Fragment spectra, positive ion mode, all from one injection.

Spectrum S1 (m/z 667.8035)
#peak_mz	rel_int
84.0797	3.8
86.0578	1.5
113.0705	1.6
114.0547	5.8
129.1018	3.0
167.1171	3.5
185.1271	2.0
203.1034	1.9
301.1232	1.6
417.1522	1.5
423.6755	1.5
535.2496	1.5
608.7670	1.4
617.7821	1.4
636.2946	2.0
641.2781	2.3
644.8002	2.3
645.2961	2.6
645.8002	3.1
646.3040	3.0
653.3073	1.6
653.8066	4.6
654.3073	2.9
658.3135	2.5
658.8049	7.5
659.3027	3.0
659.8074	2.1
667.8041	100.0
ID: By mass alone: 129.1018 C6H13N2O+, 114.0547 C5H8NO2+, 113.0705 C5H9N2O+, 84.0797 C5H10N+. Possible markers: 84.0797 (lysine or pipecolate immonium). Retention time: 140 s.

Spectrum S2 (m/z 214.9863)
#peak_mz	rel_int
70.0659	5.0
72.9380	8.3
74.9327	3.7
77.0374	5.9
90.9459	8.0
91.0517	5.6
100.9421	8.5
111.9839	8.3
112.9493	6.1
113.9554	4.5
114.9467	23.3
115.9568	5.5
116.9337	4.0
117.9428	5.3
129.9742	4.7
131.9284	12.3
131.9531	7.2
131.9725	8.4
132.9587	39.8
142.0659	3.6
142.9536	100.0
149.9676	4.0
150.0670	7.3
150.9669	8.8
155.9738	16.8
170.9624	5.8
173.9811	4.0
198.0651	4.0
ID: Likely inorganic or metal-containing ion. Confidence 0.80. Retention time: 142 s.

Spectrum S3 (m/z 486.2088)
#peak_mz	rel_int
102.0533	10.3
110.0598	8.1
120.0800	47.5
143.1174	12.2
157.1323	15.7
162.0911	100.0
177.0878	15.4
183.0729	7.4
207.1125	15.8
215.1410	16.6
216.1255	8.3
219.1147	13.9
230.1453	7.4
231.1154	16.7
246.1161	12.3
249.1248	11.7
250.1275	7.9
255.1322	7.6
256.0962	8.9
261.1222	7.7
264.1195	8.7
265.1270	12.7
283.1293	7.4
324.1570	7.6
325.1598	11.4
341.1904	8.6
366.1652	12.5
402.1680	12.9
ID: By mass alone: 143.1174 C7H15N2O+, 120.0800 C8H10N+, 110.0598 C6H8NO+. Possible markers: 120.0800 (phenylalanine immonium). Retention time: 151 s.

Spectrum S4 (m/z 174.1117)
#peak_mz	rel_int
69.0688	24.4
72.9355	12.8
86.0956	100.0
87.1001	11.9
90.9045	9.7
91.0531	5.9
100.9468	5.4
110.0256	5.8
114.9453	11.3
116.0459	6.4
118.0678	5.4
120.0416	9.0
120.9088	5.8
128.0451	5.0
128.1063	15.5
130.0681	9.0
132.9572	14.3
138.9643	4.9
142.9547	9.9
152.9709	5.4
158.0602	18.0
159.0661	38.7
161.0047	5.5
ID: Ion C8H16NO3+, likely [M+H]+ of C8H15NO3; structure open. Confidence 0.88. Retention time: 154 s.
Peak formulas, by exact mass: 69.0688 = C5H9+ | 86.0956 = C5H12N+ loss of C3H4O3 | 91.0531 = C7H7+ loss of CH9NO3 | 128.1063 = C7H14NO+ loss of CH2O2
Ranked candidates for C8H15NO3 [M+H]+: N-Acetyl-allo-isoleucine, CCC(C)C(NC(C)=O)C(=O)O 0.23 | N-acetyl-l-leucine, CC(=O)NC(CC(C)C)C(=O)O 0.08 | N-acetyl-d-norleucine, CCCCC(NC(C)=O)C(=O)O 0.04 | something else 0.65

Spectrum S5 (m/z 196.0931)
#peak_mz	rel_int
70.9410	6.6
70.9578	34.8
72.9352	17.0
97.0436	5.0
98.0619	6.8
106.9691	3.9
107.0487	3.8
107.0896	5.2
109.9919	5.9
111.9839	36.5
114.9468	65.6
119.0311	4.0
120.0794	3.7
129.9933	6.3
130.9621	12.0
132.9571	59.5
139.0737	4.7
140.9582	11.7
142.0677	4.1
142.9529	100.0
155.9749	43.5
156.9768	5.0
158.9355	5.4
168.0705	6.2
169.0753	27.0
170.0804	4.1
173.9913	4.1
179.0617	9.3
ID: The ion is C8H15NNaO3+. This ion alone may not settle the call. Some main peaks are unassigned, so the spectrum may be mixed. Retention time: 155 s.

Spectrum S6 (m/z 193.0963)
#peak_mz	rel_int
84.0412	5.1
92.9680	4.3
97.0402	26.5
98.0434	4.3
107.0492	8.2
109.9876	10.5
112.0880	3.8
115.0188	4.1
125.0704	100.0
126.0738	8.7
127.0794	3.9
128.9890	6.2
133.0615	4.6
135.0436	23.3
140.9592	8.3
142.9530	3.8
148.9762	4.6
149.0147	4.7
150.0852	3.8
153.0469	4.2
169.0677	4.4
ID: Ion C10H13N2O2+, likely [M+H]+ of C10H12N2O2; structure open. This scan alone may not settle the call. Confidence 0.80. Retention time: 155 s.
Peak formulas, by exact mass: 107.0492 = C7H7O+ loss of C3H6N2O | 125.0704 = C6H9N2O+ loss of C4H4O | 135.0436 = C8H7O2+ loss of C2H6N2

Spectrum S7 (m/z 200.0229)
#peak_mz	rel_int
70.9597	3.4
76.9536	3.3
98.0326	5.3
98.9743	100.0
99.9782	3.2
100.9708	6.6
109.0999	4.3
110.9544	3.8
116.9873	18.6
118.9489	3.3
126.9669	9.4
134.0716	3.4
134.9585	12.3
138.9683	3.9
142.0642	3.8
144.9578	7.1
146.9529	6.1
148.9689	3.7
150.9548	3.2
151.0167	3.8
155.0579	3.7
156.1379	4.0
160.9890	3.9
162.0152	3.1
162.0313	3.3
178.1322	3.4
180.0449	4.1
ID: Likely inorganic or metal-containing ion. Confidence 0.65. Retention time: 159 s.

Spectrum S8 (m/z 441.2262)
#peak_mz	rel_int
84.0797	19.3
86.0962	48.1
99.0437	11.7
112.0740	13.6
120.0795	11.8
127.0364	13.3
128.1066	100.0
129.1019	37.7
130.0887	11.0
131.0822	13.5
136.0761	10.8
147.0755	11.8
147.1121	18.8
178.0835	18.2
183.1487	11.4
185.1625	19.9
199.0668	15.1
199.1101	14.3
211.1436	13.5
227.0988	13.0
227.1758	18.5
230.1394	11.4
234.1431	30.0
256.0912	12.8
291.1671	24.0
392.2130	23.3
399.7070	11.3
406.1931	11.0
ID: By mass alone: 147.1121 C6H15N2O2+, 147.0755 C5H11N2O3+, 129.1019 C6H13N2O+, 128.1066 C7H14NO+, 120.0795 C8H10N+, 99.0437 C5H7O2+, 86.0962 C5H12N+, 84.0797 C5H10N+. Possible markers: 86.0962 (leucine or isoleucine immonium), 84.0797 (lysine or pipecolate immonium). Retention time: 160 s.

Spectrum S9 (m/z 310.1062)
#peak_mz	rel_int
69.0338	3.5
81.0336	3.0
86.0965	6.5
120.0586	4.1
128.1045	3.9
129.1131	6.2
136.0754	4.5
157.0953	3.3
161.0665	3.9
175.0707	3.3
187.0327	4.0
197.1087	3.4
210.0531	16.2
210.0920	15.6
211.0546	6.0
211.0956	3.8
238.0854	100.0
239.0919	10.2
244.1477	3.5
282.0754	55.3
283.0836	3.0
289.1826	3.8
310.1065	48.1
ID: Best ion formula, uncertain: C18H16NO4+. Confidence 0.58. Retention time: 163 s.
Peak formulas, by exact mass: 136.0754 = C8H10NO+ | 210.0531 = C13H8NO2+ | 238.0854 = C15H12NO2+ loss of C3H4O2 | 239.0919 = C15H13NO2+• | 282.0754 = C16H12NO4+ loss of C2H4 | 310.1065 = precursor

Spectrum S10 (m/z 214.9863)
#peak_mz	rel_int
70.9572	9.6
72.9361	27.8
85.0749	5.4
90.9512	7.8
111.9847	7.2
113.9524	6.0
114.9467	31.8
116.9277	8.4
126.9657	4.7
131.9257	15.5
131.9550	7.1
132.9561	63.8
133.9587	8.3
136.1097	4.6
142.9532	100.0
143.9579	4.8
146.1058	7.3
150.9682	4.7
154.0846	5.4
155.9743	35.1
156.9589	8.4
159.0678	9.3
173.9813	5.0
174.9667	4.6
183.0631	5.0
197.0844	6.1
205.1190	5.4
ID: Likely inorganic or metal-containing ion. Confidence 0.80. Retention time: 165 s.

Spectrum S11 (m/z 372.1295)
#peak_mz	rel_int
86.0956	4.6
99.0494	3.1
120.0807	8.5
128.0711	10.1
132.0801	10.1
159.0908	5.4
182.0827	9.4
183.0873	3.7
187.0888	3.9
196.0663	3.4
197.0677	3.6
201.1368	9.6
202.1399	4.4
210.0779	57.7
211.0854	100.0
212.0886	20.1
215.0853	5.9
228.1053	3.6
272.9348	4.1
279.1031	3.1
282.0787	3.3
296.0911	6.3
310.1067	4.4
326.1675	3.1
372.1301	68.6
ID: [M+H]+ of C20H16F3N3O; best candidate, uncertain: O=C(Nc1cccc(C(F)(F)F)c1)c1ccccc1NCc1ccncc1. This scan alone may not settle the call. Confidence 0.58. Retention time: 183 s.
Peak formulas, by exact mass: 86.0956 = C5H12N+ | 132.0801 = C9H10N+ | 159.0908 = C10H11N2+ | 210.0779 = C13H10N2O+• | 211.0854 = C13H11N2O+ | 372.1301 = precursor
Ranked candidates for C20H16F3N3O [M+H]+: O=C(Nc1cccc(C(F)(F)F)c1)c1ccccc1NCc1ccncc1 0.58 | something else 0.42

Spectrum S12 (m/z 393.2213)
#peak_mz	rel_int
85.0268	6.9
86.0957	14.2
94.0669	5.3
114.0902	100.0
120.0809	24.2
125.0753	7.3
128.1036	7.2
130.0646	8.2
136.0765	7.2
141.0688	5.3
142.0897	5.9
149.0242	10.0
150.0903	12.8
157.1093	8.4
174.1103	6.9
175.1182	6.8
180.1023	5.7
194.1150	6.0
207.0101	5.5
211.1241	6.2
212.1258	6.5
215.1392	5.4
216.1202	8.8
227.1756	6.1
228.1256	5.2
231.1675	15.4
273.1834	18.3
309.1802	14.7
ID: Best ion formula, uncertain: C17H33N2O8+. This scan alone may not settle the call. Confidence 0.71. Retention time: 184 s.
Peak formulas, by exact mass: 86.0957 = C5H12N+ | 114.0902 = C6H12NO+ | 120.0809 = C8H10N+ | 130.0646 = C9H8N+ | 141.0688 = C11H9+ | 150.0903 = C9H12NO+ | 215.1392 = C10H19N2O3+ | 227.1756 = C12H23N2O2+ | 309.1802 = C16H25N2O4+ loss of CH8O4

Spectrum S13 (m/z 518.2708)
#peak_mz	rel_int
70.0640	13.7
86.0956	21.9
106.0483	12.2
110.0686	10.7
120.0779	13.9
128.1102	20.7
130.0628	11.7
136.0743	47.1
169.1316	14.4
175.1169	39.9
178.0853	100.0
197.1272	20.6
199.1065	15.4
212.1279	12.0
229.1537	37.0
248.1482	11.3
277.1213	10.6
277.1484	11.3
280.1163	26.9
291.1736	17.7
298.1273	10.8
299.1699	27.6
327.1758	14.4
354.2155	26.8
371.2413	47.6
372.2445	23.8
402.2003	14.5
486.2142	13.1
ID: By mass alone: 86.0956 C5H12N+, 70.0640 C4H8N+. Possible markers: 86.0956 (leucine or isoleucine immonium). Retention time: 187 s.

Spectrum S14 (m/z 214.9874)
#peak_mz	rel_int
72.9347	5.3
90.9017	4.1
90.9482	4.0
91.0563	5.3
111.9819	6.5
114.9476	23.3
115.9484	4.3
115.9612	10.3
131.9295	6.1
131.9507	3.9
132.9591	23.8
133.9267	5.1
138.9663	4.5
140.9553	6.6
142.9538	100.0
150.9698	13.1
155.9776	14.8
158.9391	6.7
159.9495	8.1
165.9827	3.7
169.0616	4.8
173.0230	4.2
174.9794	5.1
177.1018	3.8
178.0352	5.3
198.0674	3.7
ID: Likely inorganic or metal-containing ion. Confidence 0.80. Retention time: 189 s.

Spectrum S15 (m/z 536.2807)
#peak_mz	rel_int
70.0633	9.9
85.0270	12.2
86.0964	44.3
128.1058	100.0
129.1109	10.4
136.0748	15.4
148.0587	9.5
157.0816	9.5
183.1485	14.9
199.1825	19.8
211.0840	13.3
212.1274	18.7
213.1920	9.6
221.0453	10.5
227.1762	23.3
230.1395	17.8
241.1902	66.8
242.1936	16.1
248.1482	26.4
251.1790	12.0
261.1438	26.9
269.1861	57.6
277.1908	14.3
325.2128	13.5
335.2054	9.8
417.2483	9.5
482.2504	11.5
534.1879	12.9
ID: Losses from the precursor: 3 H2O to 482.2504. By mass alone: 86.0964 C5H12N+. Possible markers: 86.0964 (leucine or isoleucine immonium). Retention time: 193 s.

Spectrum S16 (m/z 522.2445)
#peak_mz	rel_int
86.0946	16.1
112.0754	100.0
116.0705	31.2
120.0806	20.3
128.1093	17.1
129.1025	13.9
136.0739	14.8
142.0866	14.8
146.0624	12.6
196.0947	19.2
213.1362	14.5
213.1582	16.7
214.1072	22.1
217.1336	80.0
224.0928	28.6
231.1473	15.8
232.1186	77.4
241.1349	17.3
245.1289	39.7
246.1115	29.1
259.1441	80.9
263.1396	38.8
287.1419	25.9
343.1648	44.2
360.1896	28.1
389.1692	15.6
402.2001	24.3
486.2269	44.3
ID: Ion C25H36N3O9+, likely [M+H]+ of C25H35N3O9; structure open. Confidence 0.87. Retention time: 204 s.
Peak formulas, by exact mass: 112.0754 = C6H10NO+ | 116.0705 = C5H10NO2+ | 120.0806 = C8H10N+ | 129.1025 = C6H13N2O+ | 142.0866 = C7H12NO2+ | 213.1582 = C11H21N2O2+ | 214.1072 = C10H16NO4+ | 217.1336 = C13H17N2O+ | 224.0928 = C14H12N2O+• | 231.1473 = C14H19N2O+ | 232.1186 = C13H16N2O2+• | 246.1115 = C14H16NO3+ | 259.1441 = C15H19N2O2+ | 263.1396 = C17H17N3+• | 343.1648 = C19H23N2O4+ | 360.1896 = C19H26N3O4+ | 389.1692 = C20H25N2O6+ | 402.2001 = C21H28N3O5+
Ranked candidates for C25H35N3O9 [M+H]+: O=C(CN1CCCC1C(=O)NC(Cc1ccccc1)C(=O)N1CCCC1C(=O)O)C(O)C(O)C(O)CO (in silico) 0.16 | something else 0.84

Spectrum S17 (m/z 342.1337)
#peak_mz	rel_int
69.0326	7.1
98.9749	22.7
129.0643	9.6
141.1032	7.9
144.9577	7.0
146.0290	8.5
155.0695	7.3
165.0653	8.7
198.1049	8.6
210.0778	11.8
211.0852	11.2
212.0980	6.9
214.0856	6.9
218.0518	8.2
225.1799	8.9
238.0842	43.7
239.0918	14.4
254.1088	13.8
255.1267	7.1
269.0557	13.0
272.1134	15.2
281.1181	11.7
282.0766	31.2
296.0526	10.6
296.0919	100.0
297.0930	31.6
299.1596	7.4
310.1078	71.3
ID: Best ion formula, uncertain: C19H20NO5+. This scan alone may not settle the call. Retention time: 211 s.

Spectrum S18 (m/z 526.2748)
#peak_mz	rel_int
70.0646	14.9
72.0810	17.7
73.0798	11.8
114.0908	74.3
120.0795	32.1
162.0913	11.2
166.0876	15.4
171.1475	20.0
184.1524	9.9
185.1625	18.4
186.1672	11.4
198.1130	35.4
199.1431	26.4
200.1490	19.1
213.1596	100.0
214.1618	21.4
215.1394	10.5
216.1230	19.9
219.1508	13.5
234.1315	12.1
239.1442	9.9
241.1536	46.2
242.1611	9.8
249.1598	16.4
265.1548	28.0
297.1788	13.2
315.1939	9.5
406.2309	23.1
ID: By mass alone: 120.0795 C8H10N+, 72.0810 C4H10N+, 70.0646 C4H8N+. Possible markers: 120.0795 (phenylalanine immonium). Retention time: 212 s.

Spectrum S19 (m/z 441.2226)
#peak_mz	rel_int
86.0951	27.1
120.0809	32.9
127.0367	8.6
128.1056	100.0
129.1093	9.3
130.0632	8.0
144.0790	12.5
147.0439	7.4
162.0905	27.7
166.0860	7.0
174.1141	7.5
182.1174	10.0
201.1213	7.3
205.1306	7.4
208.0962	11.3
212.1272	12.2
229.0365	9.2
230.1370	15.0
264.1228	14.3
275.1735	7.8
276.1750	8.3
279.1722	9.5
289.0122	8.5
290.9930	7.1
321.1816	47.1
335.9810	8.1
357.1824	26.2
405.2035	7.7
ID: Best ion formula, uncertain: C21H33N2O8+. Confidence 0.68. Retention time: 214 s.
Peak formulas, by exact mass: 86.0951 = C5H12N+ | 120.0809 = C8H10N+ | 128.1056 = C7H14NO+ | 147.0439 = C9H7O2+ | 162.0905 = C10H12NO+ | 166.0860 = C9H12NO2+ | 182.1174 = C10H16NO2+ | 201.1213 = C9H17N2O3+ | 208.0962 = C11H14NO3+ | 212.1272 = C11H18NO3+ | 230.1370 = C11H20NO4+ | 264.1228 = C14H18NO4+ | 275.1735 = C16H23N2O2+ | 279.1722 = C20H23O+

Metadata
Source: Pseudomonas aeruginosa
Instrument: impact
Run details: time: 72 h; porcine gastric mucin: none; medium: SCFM1 artificial sputum medium; setting: static 24-well plate, 37 C; strain: PAO1
Project: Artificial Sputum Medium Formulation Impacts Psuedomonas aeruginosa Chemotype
